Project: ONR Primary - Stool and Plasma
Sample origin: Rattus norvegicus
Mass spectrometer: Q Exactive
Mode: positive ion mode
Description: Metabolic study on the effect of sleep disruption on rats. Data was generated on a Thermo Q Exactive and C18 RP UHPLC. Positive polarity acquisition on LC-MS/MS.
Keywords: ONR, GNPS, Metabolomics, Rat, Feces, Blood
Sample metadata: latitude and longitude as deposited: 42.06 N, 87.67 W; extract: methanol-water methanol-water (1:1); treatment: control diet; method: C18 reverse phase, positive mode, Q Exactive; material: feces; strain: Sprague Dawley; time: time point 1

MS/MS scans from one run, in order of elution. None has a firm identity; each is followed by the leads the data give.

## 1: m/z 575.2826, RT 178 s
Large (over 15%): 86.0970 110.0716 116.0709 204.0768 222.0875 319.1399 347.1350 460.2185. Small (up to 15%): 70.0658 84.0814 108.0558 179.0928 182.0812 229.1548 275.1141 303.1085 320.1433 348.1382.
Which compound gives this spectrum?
Ion formula probably C27H39N6O8+. This spectrum alone may not be enough to confirm it. Estimated probability 0.55.
Structure candidates for C27H38N6O8 [M+H]+, most likely first: NC(=O)CCC(NC(=O)C1CCCN1C(=O)C1CCCN1C(=O)C(N)Cc1ccccc1)C(=O)NC(CO)C(=O)O 0.18; something else 0.82
Annotated peaks: 70.0658 C4H8N+; 84.0814 C5H10N+; 86.0970 C5H12N+; 108.0558 C5H6N3+; 110.0716 C5H8N3+; 116.0709 C5H10NO2+; 179.0928 C8H11N4O+; 182.0812 C9H12NO3+; 204.0768 C10H10N3O2+; 222.0875 C10H12N3O3+; 229.1548 C11H21N2O3+; 347.1350 C16H19N4O5+; 460.2185 C22H30N5O6+

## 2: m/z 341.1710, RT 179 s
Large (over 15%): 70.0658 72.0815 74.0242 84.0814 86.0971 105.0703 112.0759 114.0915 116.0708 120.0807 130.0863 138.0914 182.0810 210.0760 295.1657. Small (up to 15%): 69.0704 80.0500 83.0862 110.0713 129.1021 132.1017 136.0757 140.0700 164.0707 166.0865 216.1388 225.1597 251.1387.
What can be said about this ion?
Losses from the precursor: CH2O2 to 295.1657, C8H13NO5 to 138.0914. Formula candidates: C16H25N2O6+ (100% of fragment height). The first would be C16H24N2O6 as [M+H]+. If C16H25N2O6+: peaks explained: 295.1657 C15H23N2O4+, 251.1387 C13H19N2O3+, 225.1597 C12H21N2O2+, 216.1388 C14H18NO+, 210.0760 C10H12NO4+, 182.0810 C9H12NO3+, 166.0865 C9H12NO2+, 164.0707 C9H10NO2+, 140.0700 C7H10NO2+, 138.0914 C8H12NO+, 136.0757 C8H10NO+, 132.1017 C6H14NO2+, 130.0863 C6H12NO2+, 129.1021 C6H13N2O+, 120.0807 C8H10N+, 116.0708 C5H10NO2+, 114.0915 C6H12NO+, 112.0759 C6H10NO+, 105.0703 C8H9+, 86.0971 C5H12N+, 84.0814 C5H10N+, 83.0862 C6H11+, 80.0500 C5H6N+, 74.0242 C2H4NO2+, 72.0815 C4H10N+, 70.0658 C4H8N+, 69.0704 C5H9+. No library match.

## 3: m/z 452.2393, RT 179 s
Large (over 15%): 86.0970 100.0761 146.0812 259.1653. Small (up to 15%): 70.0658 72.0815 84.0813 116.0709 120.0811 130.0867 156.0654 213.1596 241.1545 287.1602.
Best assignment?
Likely formula C22H33N3O7 ([M+H]+, ion C22H34N3O7+). Estimated probability 0.89.
Annotated peaks: 70.0658 C4H8N+; 72.0815 C4H10N+; 84.0813 C5H10N+; 86.0970 C5H12N+; 100.0761 C5H10NO+; 116.0709 C5H10NO2+; 120.0811 C8H10N+; 130.0867 C6H12NO2+; 146.0812 C6H12NO3+; 156.0654 C7H10NO3+; 213.1596 C11H21N2O2+; 241.1545 C12H21N2O3+; 259.1653 C12H23N2O4+; 287.1602 C13H23N2O5+

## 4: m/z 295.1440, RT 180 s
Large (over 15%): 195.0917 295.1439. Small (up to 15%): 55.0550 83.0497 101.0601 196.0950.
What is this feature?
[M+H]+ of C18H18N2O2; best candidate, uncertain: 5-(2-phenylbenzimidazol-1-yl)pentanoic acid, O=C(O)CCCCn1c(-c2ccccc2)nc2ccccc21. Estimated probability 0.62.
Structure candidates for C18H18N2O2 [M+H]+, most likely first: 5-(2-phenylbenzimidazol-1-yl)pentanoic acid, O=C(O)CCCCn1c(-c2ccccc2)nc2ccccc21 0.62; 5-(acridin-9-ylamino)pentanoic acid, O=C(O)CCCCNc1c2ccccc2nc2ccccc12 0.03; something else 0.35
Annotated peaks: 55.0550 C4H7+; 83.0497 C5H7O+; 101.0601 C5H9O2+; 195.0917 C13H11N2+; 295.1439 C18H19N2O2+ precursor

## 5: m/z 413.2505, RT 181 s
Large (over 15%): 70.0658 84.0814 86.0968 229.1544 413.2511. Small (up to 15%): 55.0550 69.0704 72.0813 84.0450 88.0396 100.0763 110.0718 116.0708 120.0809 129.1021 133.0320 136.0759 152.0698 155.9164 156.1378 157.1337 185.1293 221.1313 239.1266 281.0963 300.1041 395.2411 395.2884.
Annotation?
Losses from the precursor: H2O to 395.2411. Low-mass fragments fit 157.1337 C8H17N2O+, 136.0759 C8H10NO+, 120.0809 C8H10N+, 116.0708 C5H10NO2+, 100.0763 C5H10NO+, 88.0396 C3H6NO2+, 86.0968 C5H12N+, 84.0814 C5H10N+, 84.0450 C4H6NO+, 72.0813 C4H10N+, 70.0658 C4H8N+, 69.0704 C5H9+, 55.0550 C4H7+. Possible markers: 86.0968 (leucine or isoleucine immonium), 84.0814 (lysine or pipecolate immonium), 70.0658 (proline immonium). Formula candidates: C18H33N6O5+ (84% of fragment height). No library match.

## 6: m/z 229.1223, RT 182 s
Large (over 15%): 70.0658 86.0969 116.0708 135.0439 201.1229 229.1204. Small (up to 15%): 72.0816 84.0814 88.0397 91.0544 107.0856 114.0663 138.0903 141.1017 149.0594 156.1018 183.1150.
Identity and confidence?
Low-mass fragments fit 86.0969 C5H12N+, 84.0814 C5H10N+, 72.0816 C4H10N+, 70.0658 C4H8N+. Possible markers: 86.0969 (leucine or isoleucine immonium), 70.0658 (proline immonium). Formula: undetermined. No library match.

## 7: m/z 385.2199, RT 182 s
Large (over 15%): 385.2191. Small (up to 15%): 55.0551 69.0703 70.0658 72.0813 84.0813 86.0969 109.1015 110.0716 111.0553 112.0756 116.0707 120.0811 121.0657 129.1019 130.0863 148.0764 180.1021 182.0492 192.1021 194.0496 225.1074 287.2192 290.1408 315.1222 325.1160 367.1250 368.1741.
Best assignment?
Low-mass fragments fit 130.0863 C6H12NO2+, 121.0657 C8H9O+, 120.0811 C8H10N+, 116.0707 C5H10NO2+, 111.0553 C5H7N2O+, 110.0716 C5H8N3+, 109.1015 C8H13+, 86.0969 C5H12N+, 84.0813 C5H10N+, 72.0813 C4H10N+, 70.0658 C4H8N+, 69.0703 C5H9+. Possible markers: 120.0811 (phenylalanine immonium), 110.0716 (histidine immonium), 86.0969 (leucine or isoleucine immonium). Formula: undetermined. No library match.

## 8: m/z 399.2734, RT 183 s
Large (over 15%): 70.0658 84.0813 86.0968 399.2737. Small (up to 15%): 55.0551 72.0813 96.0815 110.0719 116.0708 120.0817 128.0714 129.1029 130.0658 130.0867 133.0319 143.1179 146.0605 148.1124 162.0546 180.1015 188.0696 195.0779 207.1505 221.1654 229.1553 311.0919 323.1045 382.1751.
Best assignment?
Low-mass fragments fit 148.1124 C10H14N+, 130.0867 C6H12NO2+, 130.0658 C9H8N+, 129.1029 C6H13N2O+, 128.0714 C6H10NO2+, 116.0708 C5H10NO2+, 96.0815 C6H10N+, 86.0968 C5H12N+, 84.0813 C5H10N+, 72.0813 C4H10N+, 70.0658 C4H8N+. Possible markers: 130.0658 (indole methylene), 86.0968 (leucine or isoleucine immonium), 84.0813 (lysine or pipecolate immonium). Formula: undetermined. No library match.

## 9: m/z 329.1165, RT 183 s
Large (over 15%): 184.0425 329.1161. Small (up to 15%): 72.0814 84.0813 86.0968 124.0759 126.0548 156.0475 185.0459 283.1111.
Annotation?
Ion formula probably C14H21N2O5S+. Estimated probability 0.62.
Annotated peaks: 72.0814 C4H10N+; 84.0813 C5H10N+; 86.0968 C5H12N+; 124.0759 C7H10NO+; 126.0548 C6H8NO2+; 156.0475 C7H10NOS+; 184.0425 C8H10NO2S+; 283.1111 C13H19N2O3S+; 329.1161 C14H21N2O5S+ precursor

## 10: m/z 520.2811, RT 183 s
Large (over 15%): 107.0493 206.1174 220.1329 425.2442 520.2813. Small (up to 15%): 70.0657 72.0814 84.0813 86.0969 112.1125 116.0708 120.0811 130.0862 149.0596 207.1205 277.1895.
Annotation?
Likely formula C22H41N5O7S ([M+H]+, ion C22H42N5O7S+). This scan alone may not settle the call. Estimated probability 0.83.
Annotated peaks: 70.0657 C4H8N+; 72.0814 C4H10N+; 84.0813 C5H10N+; 86.0969 C5H12N+; 107.0493 C7H7O+; 112.1125 C7H14N+; 116.0708 C5H10NO2+; 120.0811 C8H10N+; 130.0862 C6H12NO2+; 149.0596 C9H9O2+; 206.1174 C12H16NO2+; 220.1329 C13H18NO2+; 425.2442 C17H37N4O6S+; 520.2813 C22H42N5O7S+ precursor

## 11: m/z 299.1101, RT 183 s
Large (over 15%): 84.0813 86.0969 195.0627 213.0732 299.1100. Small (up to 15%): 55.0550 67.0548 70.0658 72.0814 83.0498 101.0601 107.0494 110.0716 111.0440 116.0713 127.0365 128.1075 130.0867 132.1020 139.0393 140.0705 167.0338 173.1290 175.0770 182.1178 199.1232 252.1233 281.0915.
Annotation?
Low-mass fragments fit 132.1020 C6H14NO2+, 130.0867 C6H12NO2+, 128.1075 C7H14NO+, 116.0713 C5H10NO2+, 111.0440 C6H7O2+, 110.0716 C5H8N3+, 107.0494 C7H7O+, 101.0601 C5H9O2+, 86.0969 C5H12N+, 84.0813 C5H10N+, 83.0498 C5H7O+, 72.0814 C4H10N+, 70.0658 C4H8N+, 67.0548 C5H7+, 55.0550 C4H7+. Possible markers: 86.0969 (leucine or isoleucine immonium), 84.0813 (lysine or pipecolate immonium), 70.0658 (proline immonium). Formula: undetermined. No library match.

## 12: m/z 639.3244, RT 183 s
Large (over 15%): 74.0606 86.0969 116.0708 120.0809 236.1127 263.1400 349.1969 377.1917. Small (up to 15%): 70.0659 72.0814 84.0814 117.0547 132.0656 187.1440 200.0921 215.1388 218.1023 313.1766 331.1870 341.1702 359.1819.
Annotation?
Likely formula C30H46N4O11 ([M+H]+, ion C30H47N4O11+). Estimated probability 0.89.
Structure candidates for C30H46N4O11 [M+H]+, most likely first: CCC(C)C(NC(=O)C(NCC(=O)C(O)C(O)C(O)CO)C(C)O)C(=O)NC(Cc1ccccc1)C(=O)N1CCCC1C(=O)O (in silico) 0.12; CC(C)CC(NC(=O)C(NCC(=O)C(O)C(O)C(O)CO)C(C)O)C(=O)NC(Cc1ccccc1)C(=O)N1CCCC1C(=O)O (in silico) 0.08; something else 0.80
Annotated peaks: 70.0659 C4H8N+; 72.0814 C4H10N+; 74.0606 C3H8NO+; 84.0814 C5H10N+; 86.0969 C5H12N+; 116.0708 C5H10NO2+; 117.0547 C5H9O3+; 120.0809 C8H10N+; 132.0656 C5H10NO3+; 187.1440 C9H19N2O2+; 200.0921 C9H14NO4+; 215.1388 C10H19N2O3+; 218.1023 C9H16NO5+; 236.1127 C9H18NO6+; 263.1400 C14H19N2O3+; 313.1766 C15H25N2O5+; 331.1870 C15H27N2O6+; 341.1702 C16H25N2O6+; 359.1819 C16H27N2O7+; 377.1917 C16H29N2O8+

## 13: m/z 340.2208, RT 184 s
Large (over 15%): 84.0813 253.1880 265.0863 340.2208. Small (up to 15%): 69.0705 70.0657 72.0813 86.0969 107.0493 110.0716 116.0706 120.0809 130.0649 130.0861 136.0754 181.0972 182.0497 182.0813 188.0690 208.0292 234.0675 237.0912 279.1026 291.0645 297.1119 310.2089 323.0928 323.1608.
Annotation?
Likely formula C15H31N3O4 ([M+Na]+, ion C15H31N3NaO4+). This ion alone may not settle the call. Estimated probability 0.81.
Annotated peaks: 69.0705 C5H9+; 70.0657 C4H8N+; 72.0813 C4H10N+; 84.0813 C5H10N+; 86.0969 C5H12N+; 107.0493 C7H7O+; 110.0716 C5H8N3+; 116.0706 C5H10NO2+; 120.0809 C8H10N+; 130.0649 C9H8N+; 130.0861 C6H12NO2+; 136.0754 C8H10NO+; 181.0972 C9H13N2O2+; 182.0813 C9H12NO3+; 253.1880 C12H26N2NaO2+; 340.2208 C15H31N3NaO4+ precursor

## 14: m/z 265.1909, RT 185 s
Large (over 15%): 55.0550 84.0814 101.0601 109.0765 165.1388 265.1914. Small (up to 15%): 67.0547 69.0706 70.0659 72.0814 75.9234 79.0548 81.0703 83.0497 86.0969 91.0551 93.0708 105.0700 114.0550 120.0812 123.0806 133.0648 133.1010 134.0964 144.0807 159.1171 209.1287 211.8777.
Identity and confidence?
Ion formula probably C15H25N2O2+. Estimated probability 0.63.
Annotated peaks: 55.0550 C4H7+; 67.0547 C5H7+; 69.0706 C5H9+; 70.0659 C4H8N+; 72.0814 C4H10N+; 79.0548 C6H7+; 81.0703 C6H9+; 83.0497 C5H7O+; 84.0814 C5H10N+; 86.0969 C5H12N+; 91.0551 C7H7+; 93.0708 C7H9+; 101.0601 C5H9O2+; 105.0700 C8H9+; 109.0765 C6H9N2+; 114.0550 C5H8NO2+; 120.0812 C8H10N+; 123.0806 C8H11O+; 133.0648 C9H9O+; 133.1010 C10H13+; 134.0964 C9H12N+; 144.0807 C10H10N+; 159.1171 C12H15+; 165.1388 C10H17N2+; 209.1287 C11H17N2O2+; 265.1914 C15H25N2O2+ precursor

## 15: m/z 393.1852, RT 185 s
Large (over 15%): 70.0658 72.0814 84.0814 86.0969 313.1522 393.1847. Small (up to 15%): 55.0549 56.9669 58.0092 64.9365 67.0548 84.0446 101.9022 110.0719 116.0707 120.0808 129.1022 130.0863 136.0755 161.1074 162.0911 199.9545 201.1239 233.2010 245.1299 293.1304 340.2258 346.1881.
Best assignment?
Low-mass fragments fit 161.1074 C10H13N2+, 130.0863 C6H12NO2+, 120.0808 C8H10N+, 116.0707 C5H10NO2+, 86.0969 C5H12N+, 84.0814 C5H10N+, 84.0446 C4H6NO+, 72.0814 C4H10N+, 70.0658 C4H8N+, 67.0548 C5H7+, 55.0549 C4H7+. Possible markers: 120.0808 (phenylalanine immonium), 86.0969 (leucine or isoleucine immonium), 84.0814 (lysine or pipecolate immonium). Formula candidates: C16H29N2O9+ (85% of fragment height). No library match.

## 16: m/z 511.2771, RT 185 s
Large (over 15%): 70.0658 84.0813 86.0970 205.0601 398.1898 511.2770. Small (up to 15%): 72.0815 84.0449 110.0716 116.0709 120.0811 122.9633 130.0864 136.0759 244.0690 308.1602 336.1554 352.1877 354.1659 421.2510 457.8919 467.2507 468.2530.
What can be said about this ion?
Low-mass fragments fit 136.0759 C8H10NO+, 130.0864 C6H12NO2+, 120.0811 C8H10N+, 116.0709 C5H10NO2+, 110.0716 C5H8N3+, 86.0970 C5H12N+, 84.0813 C5H10N+, 84.0449 C4H6NO+, 72.0815 C4H10N+, 70.0658 C4H8N+. Possible markers: 120.0811 (phenylalanine immonium), 110.0716 (histidine immonium), 86.0970 (leucine or isoleucine immonium). Formula: undetermined. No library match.

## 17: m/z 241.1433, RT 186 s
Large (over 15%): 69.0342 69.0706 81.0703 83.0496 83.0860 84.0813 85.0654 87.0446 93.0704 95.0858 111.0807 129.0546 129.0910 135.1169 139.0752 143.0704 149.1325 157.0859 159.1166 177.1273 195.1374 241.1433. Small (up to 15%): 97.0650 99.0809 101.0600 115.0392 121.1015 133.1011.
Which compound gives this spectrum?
Losses from the precursor: CH2O2 to 195.1374, CH2O2 + H2O to 177.1273, C6H10O4 to 95.0858. Low-mass fragments fit 149.1325 C11H17+, 143.0704 C7H11O3+, 135.1169 C10H15+, 133.1011 C10H13+, 129.0910 C7H13O2+, 121.1015 C9H13+, 115.0392 C5H7O3+, 111.0807 C7H11O+, 101.0600 C5H9O2+, 99.0809 C6H11O+, 97.0650 C6H9O+, 95.0858 C7H11+, 93.0704 C7H9+, 87.0446 C4H7O2+, 85.0654 C5H9O+, 84.0813 C5H10N+, 83.0860 C6H11+, 83.0496 C5H7O+, 81.0703 C6H9+, 69.0706 C5H9+, 69.0342 C4H5O+. Possible markers: 84.0813 (lysine or pipecolate immonium). Formula: undetermined. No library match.

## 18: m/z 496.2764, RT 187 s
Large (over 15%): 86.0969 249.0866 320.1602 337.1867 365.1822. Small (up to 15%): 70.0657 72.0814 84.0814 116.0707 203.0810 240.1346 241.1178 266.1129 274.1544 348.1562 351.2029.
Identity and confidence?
Low-mass fragments fit 116.0707 C5H10NO2+, 86.0969 C5H12N+, 84.0814 C5H10N+, 72.0814 C4H10N+, 70.0657 C4H8N+. Possible markers: 86.0969 (leucine or isoleucine immonium). Formula: undetermined. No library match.

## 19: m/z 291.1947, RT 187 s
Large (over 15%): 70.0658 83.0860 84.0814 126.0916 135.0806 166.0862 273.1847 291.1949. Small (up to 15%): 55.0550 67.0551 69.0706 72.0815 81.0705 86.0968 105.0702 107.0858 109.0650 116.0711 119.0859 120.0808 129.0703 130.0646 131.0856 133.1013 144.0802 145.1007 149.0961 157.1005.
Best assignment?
Losses from the precursor: H2O to 273.1847. Low-mass fragments fit 149.0961 C10H13O+, 145.1007 C11H13+, 135.0806 C9H11O+, 133.1013 C10H13+, 131.0856 C10H11+, 129.0703 C10H9+, 126.0916 C7H12NO+, 119.0859 C9H11+, 109.0650 C7H9O+, 107.0858 C8H11+, 105.0702 C8H9+, 86.0968 C5H12N+, 84.0814 C5H10N+, 83.0860 C6H11+, 81.0705 C6H9+, 72.0815 C4H10N+, 70.0658 C4H8N+, 69.0706 C5H9+, 67.0551 C5H7+, 55.0550 C4H7+. Possible markers: 84.0814 (lysine or pipecolate immonium), 70.0658 (proline immonium). Formula: undetermined. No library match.
